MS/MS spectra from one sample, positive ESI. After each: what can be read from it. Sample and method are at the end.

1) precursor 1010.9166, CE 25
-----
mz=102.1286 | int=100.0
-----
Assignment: Tentative composition C65H120NO6+. A better scan would help confirm this. (p = 0.70). RT = 1019 s

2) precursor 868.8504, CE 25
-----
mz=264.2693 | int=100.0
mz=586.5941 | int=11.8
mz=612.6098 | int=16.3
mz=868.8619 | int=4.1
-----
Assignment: Tentative composition C58H110NO3+. This ion alone may not settle the call. RT = 1019 s

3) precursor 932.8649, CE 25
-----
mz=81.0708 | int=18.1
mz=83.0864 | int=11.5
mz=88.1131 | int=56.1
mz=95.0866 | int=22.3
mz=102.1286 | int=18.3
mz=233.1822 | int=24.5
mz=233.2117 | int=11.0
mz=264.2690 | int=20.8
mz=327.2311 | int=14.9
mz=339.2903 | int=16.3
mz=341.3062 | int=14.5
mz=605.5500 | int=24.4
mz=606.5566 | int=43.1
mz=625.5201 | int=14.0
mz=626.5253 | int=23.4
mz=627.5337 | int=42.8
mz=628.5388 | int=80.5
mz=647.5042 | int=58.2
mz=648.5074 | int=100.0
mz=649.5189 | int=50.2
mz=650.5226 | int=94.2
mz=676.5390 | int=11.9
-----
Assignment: Composition C59H114NO6+; not identified further. A better scan would help confirm this. The spectrum may be mixed. RT = 1020 s

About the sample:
MS platform: Thermo Q Exactive Plus Orbitrap
Run type: pooled QC
Method: positive mode, reversed phase C18
Sample: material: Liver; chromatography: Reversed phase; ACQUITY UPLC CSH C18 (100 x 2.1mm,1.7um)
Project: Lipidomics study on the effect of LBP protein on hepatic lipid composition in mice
